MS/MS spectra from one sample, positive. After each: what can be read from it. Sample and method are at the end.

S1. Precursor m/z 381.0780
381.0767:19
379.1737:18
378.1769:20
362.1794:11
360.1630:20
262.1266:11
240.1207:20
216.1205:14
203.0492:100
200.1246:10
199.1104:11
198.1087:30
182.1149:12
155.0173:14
Composition C15H18NaO10+; not identified further. This scan alone may not settle the call. Some main peaks are unassigned, so the spectrum may be mixed. tR 0.3 min.

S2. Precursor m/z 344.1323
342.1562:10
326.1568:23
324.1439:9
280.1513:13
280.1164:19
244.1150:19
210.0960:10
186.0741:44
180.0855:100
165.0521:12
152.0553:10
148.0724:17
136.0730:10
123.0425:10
Neutral losses: CH2O2 + H2O to 280.1164. [M+H]+ of C15H21NO8; probably N-Fructosyl tyrosine, O=C(O)C(Cc1ccc(O)cc1)NCC1(O)OC(CO)C(O)C1O or a near isomer. Likely class: Carboxylic acids and derivatives. This scan alone may not settle the call. (p = 0.75). tR 0.4 min.
Chance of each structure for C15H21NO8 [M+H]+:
- 15% N-(1-deoxy-fructopyranos-1-yl)-tyrosine betaine, O=C(O)C(Cc1ccc(O)cc1)NCC1(O)OCC(O)C(O)C1O
- 15% N-Fructosyl tyrosine, O=C(O)C(Cc1ccc(O)cc1)NCC1(O)OC(CO)C(O)C1O
- 3% O=C(O)C(Cc1ccc(O)cc1)NCC(=O)C(O)C(O)C(O)CO
- 67% none of these

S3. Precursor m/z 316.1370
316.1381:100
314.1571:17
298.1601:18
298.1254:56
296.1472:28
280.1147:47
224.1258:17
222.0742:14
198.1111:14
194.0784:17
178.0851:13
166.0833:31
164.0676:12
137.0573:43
Neutral losses: H2O to 298.1254, 2 H2O to 280.1147. Candidate ion formulas, none certain: C14H22NO7+ 0.83; C12H23NNaO7+ 0.14. The first would be C14H21NO7 as [M+H]+. tR 0.4 min.

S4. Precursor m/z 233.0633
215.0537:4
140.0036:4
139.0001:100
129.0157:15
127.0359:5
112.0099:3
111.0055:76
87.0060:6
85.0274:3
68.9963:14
Best ion formula, uncertain: C9H13O7+. (p = 0.78). tR 0.5 min.
Chance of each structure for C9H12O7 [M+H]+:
- 10% 2-hydroxy-2-(2-oxo-2-prop-2-enoxyethyl)butanedioic acid, C=CCOC(=O)CC(O)(CC(=O)O)C(=O)O
- 5% 8-hydroxy-6,10-dioxo-1,5-dioxecane-8-carboxylic acid, O=C1CC(O)(C(=O)O)CC(=O)OCCCO1
- 85% none of these

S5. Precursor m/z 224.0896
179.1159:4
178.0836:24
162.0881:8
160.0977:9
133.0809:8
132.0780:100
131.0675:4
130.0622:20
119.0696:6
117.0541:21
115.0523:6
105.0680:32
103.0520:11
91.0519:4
Neutral losses: CH2O2 to 178.0836. Tentatively 2-(carboxymethylamino)-3-phenylpropanoic acid, O=C(O)CNC(Cc1ccccc1)C(=O)O (C11H13NO4, [M+H]+). (p = 0.59). tR 0.6 min.
Chance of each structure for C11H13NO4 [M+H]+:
- 59% 2-(carboxymethylamino)-3-phenylpropanoic acid, O=C(O)CNC(Cc1ccccc1)C(=O)O
- 41% none of these

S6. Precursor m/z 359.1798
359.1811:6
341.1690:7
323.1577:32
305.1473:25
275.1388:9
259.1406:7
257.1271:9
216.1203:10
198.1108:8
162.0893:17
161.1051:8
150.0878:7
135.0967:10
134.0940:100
Neutral losses: 2 H2O to 323.1577, 3 H2O to 305.1473. C16H27N2O7+; most likely C16H26N2O7 as [M+H]+. No structure assigned. (p = 0.81). tR 0.6 min.
Chance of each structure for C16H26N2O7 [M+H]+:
- 15% O=Cc1ccc(CO)n1CCCCNCC(=O)C(O)C(O)C(O)CO (in silico)
- 85% none of these

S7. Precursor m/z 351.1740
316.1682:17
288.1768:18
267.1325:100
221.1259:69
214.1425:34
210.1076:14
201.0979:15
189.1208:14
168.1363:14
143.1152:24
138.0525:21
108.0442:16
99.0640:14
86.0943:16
Neutral losses: C6H10O5 to 189.1208. C14H27N2O8+; most likely C14H26N2O8 as [M+H]+. No structure assigned. This scan alone may not settle the call. (p = 0.89). tR 0.6 min.

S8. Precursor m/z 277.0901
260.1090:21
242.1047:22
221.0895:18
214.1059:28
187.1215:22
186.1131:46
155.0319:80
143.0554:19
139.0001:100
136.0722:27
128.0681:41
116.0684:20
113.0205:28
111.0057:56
Best ion formula, uncertain: C11H17O8+. (p = 0.54). tR 0.7 min.
Chance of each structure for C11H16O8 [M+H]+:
- 15% tetramethyl propane-1,1,3,3-tetracarboxylate, COC(=O)C(CC(C(=O)OC)C(=O)OC)C(=O)OC
- 4% tetramethyl propane-1,1,2,3-tetracarboxylate, COC(=O)CC(C(=O)OC)C(C(=O)OC)C(=O)OC
- 3% CC=COCCOC(=O)CC(O)(CC(=O)O)C(=O)O
- 78% none of these

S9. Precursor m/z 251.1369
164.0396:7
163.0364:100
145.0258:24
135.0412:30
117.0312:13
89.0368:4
Likely Caffeoyl putrescin, NCCCCNC(=O)C=Cc1ccc(O)c(O)c1 (C13H18N2O3, [M+H]+). (p = 0.88). tR 0.8 min.
Chance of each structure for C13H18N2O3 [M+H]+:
- 88% Caffeoyl putrescin, NCCCCNC(=O)C=Cc1ccc(O)c(O)c1
- 12% none of these

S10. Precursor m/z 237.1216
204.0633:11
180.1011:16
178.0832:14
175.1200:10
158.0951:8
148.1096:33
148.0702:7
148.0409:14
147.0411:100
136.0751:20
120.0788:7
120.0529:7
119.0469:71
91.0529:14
Composition C12H17N2O3+; not identified further. This scan alone may not settle the call. (p = 0.97). tR 0.8 min.

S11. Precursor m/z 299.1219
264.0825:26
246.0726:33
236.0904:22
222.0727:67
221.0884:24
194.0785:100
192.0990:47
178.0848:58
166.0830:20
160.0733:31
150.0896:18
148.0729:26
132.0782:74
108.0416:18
Neutral losses: H2O + NH3 to 264.0825. Best ion formula, uncertain: C13H19N2O6+. (p = 0.81). tR 0.9 min.

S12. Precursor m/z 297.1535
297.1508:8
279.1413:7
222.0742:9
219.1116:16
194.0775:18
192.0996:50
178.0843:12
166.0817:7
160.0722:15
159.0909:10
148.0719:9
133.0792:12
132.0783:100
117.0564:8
Candidate ion formulas, none certain: C13H21N4O4+ 0.70. The first would be C13H20N4O4 as [M+H]+. tR 1.0 min.

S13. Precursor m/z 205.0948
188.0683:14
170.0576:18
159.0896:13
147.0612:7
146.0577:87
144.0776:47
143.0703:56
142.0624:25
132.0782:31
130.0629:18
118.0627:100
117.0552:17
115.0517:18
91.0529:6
Neutral losses: NH3 to 188.0683, H2O + NH3 to 170.0576, CH2O2 to 159.0896, C2H5NO2 to 130.0629. Likely Tryptophan, NC(Cc1c[nH]c2ccccc12)C(=O)O (C11H12N2O2, [M+H]+). (p = 0.72). tR 1.0 min.
Chance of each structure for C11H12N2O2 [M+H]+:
- 72% Tryptophan, NC(Cc1c[nH]c2ccccc12)C(=O)O
- 28% none of these

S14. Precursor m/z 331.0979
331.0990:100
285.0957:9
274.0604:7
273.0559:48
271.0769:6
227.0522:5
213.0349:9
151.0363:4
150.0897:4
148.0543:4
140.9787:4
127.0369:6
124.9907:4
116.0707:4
Neutral losses: C2H4O2 to 271.0769. C12H20NaO9+; most likely C12H20O9 as [M+Na]+. No structure assigned. This scan alone may not settle the call. (p = 0.74). tR 1.3 min.
Chance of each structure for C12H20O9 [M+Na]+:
- 9% CC(C)OC1OC(COC(=O)CC(=O)O)C(O)C(O)C1O (in silico)
- 4% CCCOC1OC(COC(=O)CC(=O)O)C(O)C(O)C1O (in silico)
- 87% none of these

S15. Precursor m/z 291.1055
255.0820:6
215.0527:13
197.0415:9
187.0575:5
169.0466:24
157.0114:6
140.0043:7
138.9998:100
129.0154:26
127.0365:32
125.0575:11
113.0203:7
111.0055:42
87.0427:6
Best ion formula, uncertain: C12H19O8+. This scan alone may not settle the call. (p = 0.69). tR 1.3 min.

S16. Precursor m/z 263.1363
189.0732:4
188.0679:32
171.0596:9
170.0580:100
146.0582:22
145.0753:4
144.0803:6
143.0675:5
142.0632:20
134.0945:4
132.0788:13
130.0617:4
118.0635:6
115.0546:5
Tentatively 2-(2-hydroxypropylamino)-3-(1H-indol-3-yl)propanoic acid, CC(O)CNC(Cc1c[nH]c2ccccc12)C(=O)O or a related isomer (C14H18N2O3, [M+H]+). (p = 0.56). tR 1.5 min.

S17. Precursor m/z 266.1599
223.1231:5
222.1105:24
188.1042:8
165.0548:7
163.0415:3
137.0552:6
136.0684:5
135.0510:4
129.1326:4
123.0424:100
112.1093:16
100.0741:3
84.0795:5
By mass alone: 112.1093 C7H14N+. tR 1.9 min.

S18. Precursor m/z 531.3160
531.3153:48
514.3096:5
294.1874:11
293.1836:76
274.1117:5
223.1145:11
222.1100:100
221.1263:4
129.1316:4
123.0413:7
Likely Kukoamine A, O=C(CCc1ccc(O)c(O)c1)NCCCNCCCCNCCCNC(=O)CCc1ccc(O)c(O)c1 (C28H42N4O6, [M+H]+). (p = 0.82). tR 1.9 min.
Chance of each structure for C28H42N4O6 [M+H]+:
- 82% Kukoamine A, O=C(CCc1ccc(O)c(O)c1)NCCCNCCCCNCCCNC(=O)CCc1ccc(O)c(O)c1
- 14% Kukoamine B, NCCCN(CCCCNCCCNC(=O)CCc1ccc(O)c(O)c1)C(=O)CCc1ccc(O)c(O)c1
- 4% none of these

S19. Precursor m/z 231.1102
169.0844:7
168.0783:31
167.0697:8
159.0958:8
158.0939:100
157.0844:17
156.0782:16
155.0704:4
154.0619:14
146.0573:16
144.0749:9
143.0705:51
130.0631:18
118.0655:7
Neutral losses: C2H5NO2 to 156.0782. Likely Tetrahydroharman-3-carboxylic acid, CC1NC(C(=O)O)Cc2c1[nH]c1ccccc21 (C13H14N2O2, [M+H]+). (p = 0.73). tR 2.0 min.
Chance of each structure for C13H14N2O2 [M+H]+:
- 73% Tetrahydroharman-3-carboxylic acid, CC1NC(C(=O)O)Cc2c1[nH]c1ccccc21
- 4% CC1c2c([nH]c3ccccc23)CNC1C(=O)O
- 23% none of these

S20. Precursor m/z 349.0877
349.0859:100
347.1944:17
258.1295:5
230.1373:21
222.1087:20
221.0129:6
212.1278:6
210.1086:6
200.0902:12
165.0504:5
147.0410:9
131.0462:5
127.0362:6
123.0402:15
Composition C15H18NaO8+; not identified further. Another ion of the same compound would help confirm this. tR 2.0 min.

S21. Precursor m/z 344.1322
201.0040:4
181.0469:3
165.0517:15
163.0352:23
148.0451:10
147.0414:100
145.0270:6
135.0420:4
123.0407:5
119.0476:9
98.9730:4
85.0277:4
Tentatively Coumaroyl Hexoside, O=C(C=Cc1ccc(O)cc1)OC1OC(CO)C(O)C(O)C1O or a related isomer (C15H18O8, [M+NH4]+). Likely class: Cinnamic acids and derivatives. (p = 0.55). tR 2.1 min.
Chance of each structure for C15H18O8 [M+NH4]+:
- 55% Coumaroyl Hexoside, O=C(C=Cc1ccc(O)cc1)OC1OC(CO)C(O)C(O)C1O
- 5% O=C(C=Cc1ccccc1O)OC1OC(CO)C(O)C(O)C1O
- 4% O=C(C=Cc1ccc(O)cc1)OCC1OC(O)C(O)C(O)C1O
- 4% O=C(O)C=Cc1ccc(OC2OC(CO)C(O)C(O)C2O)cc1
- 32% none of these

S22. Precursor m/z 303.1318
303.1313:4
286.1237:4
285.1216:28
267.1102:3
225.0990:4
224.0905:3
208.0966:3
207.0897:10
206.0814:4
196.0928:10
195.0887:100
Neutral losses: H2O to 285.1216. Tentatively Aspergillspin B, OCC(O)C(O)CC(O)c1nccc2c1[nH]c1ccccc12 (C16H18N2O4, [M+H]+). Likely class: Harmala alkaloids. (p = 0.63). tR 2.5 min.
Chance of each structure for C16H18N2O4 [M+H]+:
- 63% Aspergillspin B, OCC(O)C(O)CC(O)c1nccc2c1[nH]c1ccccc12
- 37% none of these

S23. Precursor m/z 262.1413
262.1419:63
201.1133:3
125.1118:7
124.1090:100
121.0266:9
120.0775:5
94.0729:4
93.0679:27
Tentatively Cochlearine, CN1C2CCC1CC(OC(=O)c1cccc(O)c1)C2 or a related isomer (C15H19NO3, [M+H]+). (p = 0.54). tR 2.6 min.
Chance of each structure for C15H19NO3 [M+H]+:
- 39% Cochlearine, CN1C2CCC1CC(OC(=O)c1cccc(O)c1)C2
- 30% O-(4-Hydroxybenzoyl)tropine, CN1C2CCC1CC(OC(=O)c1ccc(O)cc1)C2
- 31% none of these

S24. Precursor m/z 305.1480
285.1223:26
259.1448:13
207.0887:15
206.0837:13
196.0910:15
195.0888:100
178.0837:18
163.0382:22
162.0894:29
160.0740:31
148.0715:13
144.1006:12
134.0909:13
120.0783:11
Best ion formula, uncertain: C16H21N2O4+. (p = 0.52). tR 2.8 min.
Chance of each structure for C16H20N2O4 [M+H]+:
- 23% O=C(O)CCCC(=O)N1CC2CC(C1)c1cccc(=O)n1C2
- 77% none of these

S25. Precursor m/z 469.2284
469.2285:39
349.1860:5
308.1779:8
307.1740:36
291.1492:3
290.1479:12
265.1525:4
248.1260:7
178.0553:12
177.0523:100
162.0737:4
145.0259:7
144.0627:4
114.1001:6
Neutral losses: C6H10O5 to 307.1740. C21H33N4O8+; most likely C21H32N4O8 as [M+H]+. No structure assigned. (p = 0.77). tR 2.9 min.

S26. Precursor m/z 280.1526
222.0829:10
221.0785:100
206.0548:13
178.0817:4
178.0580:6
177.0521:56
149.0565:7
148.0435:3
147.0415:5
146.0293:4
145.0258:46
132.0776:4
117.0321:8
Neutral losses: C3H9N to 221.0785. Likely Feruloylcholine, COc1cc(C=CC(=O)OCC[N+](C)(C)C)ccc1O (C15H22NO4, [M]+). (p = 0.76). tR 2.9 min.
Chance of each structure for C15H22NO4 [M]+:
- 76% Feruloylcholine, COc1cc(C=CC(=O)OCC[N+](C)(C)C)ccc1O
- 5% COc1ccc(C=CC(=O)OCC[N+](C)(C)C)cc1O
- 19% none of these

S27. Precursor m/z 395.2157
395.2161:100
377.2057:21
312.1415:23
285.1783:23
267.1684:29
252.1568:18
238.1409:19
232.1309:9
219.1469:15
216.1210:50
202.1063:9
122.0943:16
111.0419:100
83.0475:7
Neutral losses: H2O to 377.2057. C20H31N2O6+; most likely C20H30N2O6 as [M+H]+. No structure assigned. (p = 0.90). tR 3.0 min.

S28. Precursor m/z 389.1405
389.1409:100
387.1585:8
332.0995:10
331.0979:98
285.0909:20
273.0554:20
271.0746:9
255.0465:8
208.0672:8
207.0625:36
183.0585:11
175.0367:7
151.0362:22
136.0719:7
Best ion formula, uncertain: C15H26NaO10+. This scan alone may not settle the call. tR 3.2 min.

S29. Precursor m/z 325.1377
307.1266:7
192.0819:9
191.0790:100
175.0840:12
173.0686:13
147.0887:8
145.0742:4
Likely Quinoxalinedione + 2Methyl +, Cc1cc2[nH]c(=O)c(=O)n(CC(O)C(O)C(O)CO)c2cc1C (C15H20N2O6, [M+H]+). (p = 0.79). tR 3.2 min.
Chance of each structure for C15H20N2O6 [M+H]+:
- 79% Quinoxalinedione + 2Methyl +, Cc1cc2[nH]c(=O)c(=O)n(CC(O)C(O)C(O)CO)c2cc1C
- 5% Cc1cc2[nH]c(=O)c(=O)[nH]c2c(CC(O)C(O)C(O)CO)c1C
- 16% none of these

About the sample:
Source given for the study: food metagenome
Instrument: maXis
Sample: food category: food_source_plant; material: paprika_ground; extract: ethanol-water (19:1); setting: solid material, frozen; method: C18 reverse phase UHPLC, ESI positive, Bruker maXis impact HD
Dataset: GFOP - Food - Beverage - Data set 1
